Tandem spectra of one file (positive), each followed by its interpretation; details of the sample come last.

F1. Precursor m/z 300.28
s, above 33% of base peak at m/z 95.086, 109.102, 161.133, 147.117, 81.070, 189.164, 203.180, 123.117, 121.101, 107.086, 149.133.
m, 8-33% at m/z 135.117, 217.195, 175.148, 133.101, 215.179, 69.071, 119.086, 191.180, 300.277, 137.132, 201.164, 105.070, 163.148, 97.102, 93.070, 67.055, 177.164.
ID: Fragments with one fitting formula: 97.102 C7H13+, 95.086 C7H11+, 93.070 C7H9+, 81.070 C6H9+, 69.071 C5H9+, 67.055 C5H7+. Formula: undetermined. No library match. Eluted at 6.0 min.

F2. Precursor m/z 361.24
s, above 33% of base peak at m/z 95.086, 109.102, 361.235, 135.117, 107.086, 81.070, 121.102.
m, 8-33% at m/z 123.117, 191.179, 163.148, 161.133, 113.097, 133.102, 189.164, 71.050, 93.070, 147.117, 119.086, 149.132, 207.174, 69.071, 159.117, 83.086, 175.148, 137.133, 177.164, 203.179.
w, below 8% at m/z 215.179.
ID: Fragments with one fitting formula: 163.148 C12H19+, 161.133 C12H17+, 159.117 C12H15+, 149.132 C11H17+, 147.117 C11H15+, 137.133 C10H17+, 135.117 C10H15+, 133.102 C10H13+, 123.117 C9H15+, 119.086 C9H11+, 113.097 C7H13O+, 109.102 C8H13+, 107.086 C8H11+, 95.086 C7H11+, 93.070 C7H9+, 83.086 C6H11+, 81.070 C6H9+, 71.050 C4H7O+, 69.071 C5H9+. Formula: undetermined. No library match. Eluted at 6.0 min.

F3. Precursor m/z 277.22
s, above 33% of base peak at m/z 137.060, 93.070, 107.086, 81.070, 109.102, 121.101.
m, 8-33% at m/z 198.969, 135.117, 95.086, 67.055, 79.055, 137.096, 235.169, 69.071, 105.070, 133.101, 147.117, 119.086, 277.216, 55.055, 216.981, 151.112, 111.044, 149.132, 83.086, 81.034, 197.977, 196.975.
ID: Fragments with one fitting formula: 69.071 C5H9+, 67.055 C5H7+, 55.055 C4H7+. Formula: undetermined. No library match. Eluted at 6.0 min.

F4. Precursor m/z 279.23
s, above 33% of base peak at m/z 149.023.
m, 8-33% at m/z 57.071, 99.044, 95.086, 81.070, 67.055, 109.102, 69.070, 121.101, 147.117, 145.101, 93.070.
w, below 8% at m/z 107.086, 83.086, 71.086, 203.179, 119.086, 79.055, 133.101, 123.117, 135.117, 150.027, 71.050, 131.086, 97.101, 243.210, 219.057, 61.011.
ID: Fragments with one fitting formula: 147.117 C11H15+, 135.117 C10H15+, 133.101 C10H13+, 123.117 C9H15+, 83.086 C6H11+, 79.055 C6H7+, 71.086 C5H11+, 69.070 C5H9+, 67.055 C5H7+, 57.071 C4H9+. Formula: undetermined. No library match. Eluted at 6.1 min.

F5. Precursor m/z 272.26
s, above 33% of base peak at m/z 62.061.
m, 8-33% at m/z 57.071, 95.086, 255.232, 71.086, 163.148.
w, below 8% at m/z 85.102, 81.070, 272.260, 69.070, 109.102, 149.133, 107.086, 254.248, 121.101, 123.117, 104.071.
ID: Fragments with one fitting formula: 85.102 C6H13+, 71.086 C5H11+, 69.070 C5H9+, 62.061 C2H8NO+, 57.071 C4H9+. Formula: undetermined. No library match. Eluted at 6.0 min.

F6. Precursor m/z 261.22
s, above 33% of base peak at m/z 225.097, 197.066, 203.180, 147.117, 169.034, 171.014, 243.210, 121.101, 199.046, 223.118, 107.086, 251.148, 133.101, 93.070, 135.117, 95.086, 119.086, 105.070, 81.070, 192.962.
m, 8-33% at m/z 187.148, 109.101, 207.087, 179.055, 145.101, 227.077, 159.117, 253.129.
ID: Fragments with one fitting formula: 159.117 C12H15+, 147.117 C11H15+, 145.101 C11H13+, 135.117 C10H15+, 119.086 C9H11+, 109.101 C8H13+, 107.086 C8H11+, 105.070 C8H9+, 95.086 C7H11+, 93.070 C7H9+, 81.070 C6H9+. Formula: undetermined. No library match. Eluted at 6.1 min.

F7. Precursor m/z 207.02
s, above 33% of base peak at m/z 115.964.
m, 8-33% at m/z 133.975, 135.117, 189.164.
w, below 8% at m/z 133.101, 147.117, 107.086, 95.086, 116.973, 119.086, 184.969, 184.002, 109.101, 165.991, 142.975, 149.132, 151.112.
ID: Reads as inorganic or metal-containing ion. This scan alone may not settle the call. Eluted at 6.1 min.

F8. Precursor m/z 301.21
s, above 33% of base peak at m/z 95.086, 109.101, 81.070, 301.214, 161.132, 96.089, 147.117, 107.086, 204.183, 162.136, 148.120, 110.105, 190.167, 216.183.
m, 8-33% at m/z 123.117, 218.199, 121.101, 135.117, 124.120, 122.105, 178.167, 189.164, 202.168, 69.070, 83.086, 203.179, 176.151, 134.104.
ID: Fragments with one fitting formula: 95.086 C7H11+, 83.086 C6H11+, 81.070 C6H9+, 69.070 C5H9+. Formula: undetermined. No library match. Eluted at 6.0 min.

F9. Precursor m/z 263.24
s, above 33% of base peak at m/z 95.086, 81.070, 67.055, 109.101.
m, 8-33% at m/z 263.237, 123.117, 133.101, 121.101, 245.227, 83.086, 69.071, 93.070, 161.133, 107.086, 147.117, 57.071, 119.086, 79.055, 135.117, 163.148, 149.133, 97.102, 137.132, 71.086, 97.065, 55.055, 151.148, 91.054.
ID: Fragments with one fitting formula: 55.055 C4H7+. Formula: undetermined. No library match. Eluted at 6.2 min.

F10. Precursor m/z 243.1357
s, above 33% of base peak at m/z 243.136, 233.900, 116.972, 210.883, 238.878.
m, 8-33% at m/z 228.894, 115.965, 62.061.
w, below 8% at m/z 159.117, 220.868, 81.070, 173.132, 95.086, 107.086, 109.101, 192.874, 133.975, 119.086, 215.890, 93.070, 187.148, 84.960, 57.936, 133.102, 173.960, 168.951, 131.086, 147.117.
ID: Fragments with one fitting formula: 173.132 C13H17+, 159.117 C12H15+, 147.117 C11H15+, 133.102 C10H13+, 131.086 C10H11+, 119.086 C9H11+, 109.101 C8H13+, 107.086 C8H11+, 95.086 C7H11+, 93.070 C7H9+, 81.070 C6H9+, 62.061 C2H8NO+. Formula: undetermined. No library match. Eluted at 6.1 min.

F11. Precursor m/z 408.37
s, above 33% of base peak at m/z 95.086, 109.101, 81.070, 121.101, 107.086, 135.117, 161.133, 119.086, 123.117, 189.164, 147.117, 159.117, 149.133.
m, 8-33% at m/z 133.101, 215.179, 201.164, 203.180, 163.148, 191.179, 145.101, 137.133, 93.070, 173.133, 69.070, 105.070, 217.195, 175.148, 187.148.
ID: Ion formula probably C30H47+. What was isolated is the M+1 isotope of that ion. Eluted at 6.1 min.

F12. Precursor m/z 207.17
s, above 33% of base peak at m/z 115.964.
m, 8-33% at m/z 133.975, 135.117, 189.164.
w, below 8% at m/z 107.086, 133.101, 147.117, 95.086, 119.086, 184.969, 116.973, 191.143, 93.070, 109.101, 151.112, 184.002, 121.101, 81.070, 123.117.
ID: Formula: undetermined. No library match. Eluted at 6.1 min.

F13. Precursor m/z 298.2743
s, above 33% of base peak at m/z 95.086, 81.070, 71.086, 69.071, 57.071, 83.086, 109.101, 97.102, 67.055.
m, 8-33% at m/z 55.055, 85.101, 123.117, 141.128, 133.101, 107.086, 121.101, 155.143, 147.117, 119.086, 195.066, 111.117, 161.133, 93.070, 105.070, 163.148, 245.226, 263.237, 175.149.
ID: Fragments with one fitting formula: 141.128 C9H17O+, 123.117 C9H15+, 111.117 C8H15+, 109.101 C8H13+, 97.102 C7H13+, 95.086 C7H11+, 93.070 C7H9+, 85.101 C6H13+, 83.086 C6H11+, 81.070 C6H9+, 71.086 C5H11+, 69.071 C5H9+, 67.055 C5H7+, 57.071 C4H9+, 55.055 C4H7+. Formula: undetermined. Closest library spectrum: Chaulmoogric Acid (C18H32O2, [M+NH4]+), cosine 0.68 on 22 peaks; too weak to name it. Eluted at 6.1 min.

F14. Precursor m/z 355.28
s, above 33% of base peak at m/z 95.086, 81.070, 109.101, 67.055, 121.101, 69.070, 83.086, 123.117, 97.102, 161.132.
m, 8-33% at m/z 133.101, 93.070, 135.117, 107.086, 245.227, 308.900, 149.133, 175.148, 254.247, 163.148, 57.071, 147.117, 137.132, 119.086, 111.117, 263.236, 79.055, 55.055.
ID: Fragments with one fitting formula: 149.133 C11H17+, 147.117 C11H15+, 137.132 C10H17+, 135.117 C10H15+, 133.101 C10H13+, 123.117 C9H15+, 119.086 C9H11+, 111.117 C8H15+, 109.101 C8H13+, 107.086 C8H11+, 97.102 C7H13+, 95.086 C7H11+, 93.070 C7H9+, 83.086 C6H11+, 81.070 C6H9+, 79.055 C6H7+, 69.070 C5H9+, 67.055 C5H7+, 55.055 C4H7+. Formula: undetermined. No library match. Eluted at 6.1 min.

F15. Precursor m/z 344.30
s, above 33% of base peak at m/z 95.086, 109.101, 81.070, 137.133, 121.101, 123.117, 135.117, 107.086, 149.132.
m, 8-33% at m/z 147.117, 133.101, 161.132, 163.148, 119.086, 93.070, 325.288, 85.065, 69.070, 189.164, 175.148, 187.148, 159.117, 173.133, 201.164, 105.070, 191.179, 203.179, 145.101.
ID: Fragments with one fitting formula: 137.133 C10H17+, 135.117 C10H15+, 133.101 C10H13+, 123.117 C9H15+, 119.086 C9H11+, 109.101 C8H13+, 107.086 C8H11+, 105.070 C8H9+, 95.086 C7H11+, 93.070 C7H9+, 85.065 C5H9O+, 81.070 C6H9+, 69.070 C5H9+. Formula: undetermined. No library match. Eluted at 6.0 min.

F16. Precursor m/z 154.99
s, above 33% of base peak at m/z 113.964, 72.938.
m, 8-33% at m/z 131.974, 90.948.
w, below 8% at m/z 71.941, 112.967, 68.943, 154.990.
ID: Reads as inorganic or metal-containing ion. Eluted at 6.1 min.

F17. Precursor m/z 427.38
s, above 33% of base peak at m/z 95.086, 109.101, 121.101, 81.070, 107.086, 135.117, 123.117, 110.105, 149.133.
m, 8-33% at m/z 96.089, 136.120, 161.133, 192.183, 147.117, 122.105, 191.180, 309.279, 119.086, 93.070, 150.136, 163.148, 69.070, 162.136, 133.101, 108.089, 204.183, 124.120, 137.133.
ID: Fragments with one fitting formula: 163.148 C12H19+, 161.133 C12H17+, 149.133 C11H17+, 147.117 C11H15+, 137.133 C10H17+, 135.117 C10H15+, 133.101 C10H13+, 123.117 C9H15+, 119.086 C9H11+, 109.101 C8H13+, 107.086 C8H11+, 95.086 C7H11+, 93.070 C7H9+, 81.070 C6H9+, 69.070 C5H9+. Formula: undetermined. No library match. Eluted at 6.1 min.

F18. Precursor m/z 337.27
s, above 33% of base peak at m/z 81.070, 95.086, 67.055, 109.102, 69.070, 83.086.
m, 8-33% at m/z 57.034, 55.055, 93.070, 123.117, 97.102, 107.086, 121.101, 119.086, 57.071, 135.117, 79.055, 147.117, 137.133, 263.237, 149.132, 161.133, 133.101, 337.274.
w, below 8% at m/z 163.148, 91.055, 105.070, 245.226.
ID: Fragments with one fitting formula: 137.133 C10H17+, 135.117 C10H15+, 133.101 C10H13+, 123.117 C9H15+, 119.086 C9H11+, 109.102 C8H13+, 107.086 C8H11+, 97.102 C7H13+, 95.086 C7H11+, 93.070 C7H9+, 91.055 C7H7+, 83.086 C6H11+, 81.070 C6H9+, 79.055 C6H7+, 69.070 C5H9+, 67.055 C5H7+. Formula: undetermined. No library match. Eluted at 6.2 min.

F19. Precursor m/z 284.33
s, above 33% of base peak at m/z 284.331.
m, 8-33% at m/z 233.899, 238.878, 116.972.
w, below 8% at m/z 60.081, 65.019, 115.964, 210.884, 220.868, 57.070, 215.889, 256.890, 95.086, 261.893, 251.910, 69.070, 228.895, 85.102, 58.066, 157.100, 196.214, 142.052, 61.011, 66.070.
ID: Fragments with one fitting formula: 69.070 C5H9+, 60.081 C3H10N+, 57.070 C4H9+. Formula: undetermined. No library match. Eluted at 6.0 min.

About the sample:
Sample origin: Euphorbiaceae
MS platform: Q-Exactive Plus
Preparation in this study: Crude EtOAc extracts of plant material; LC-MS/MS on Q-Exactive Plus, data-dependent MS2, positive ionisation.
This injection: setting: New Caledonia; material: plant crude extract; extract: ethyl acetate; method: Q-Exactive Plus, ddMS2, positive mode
Project: New Caledonian Euphorbiaceae part2
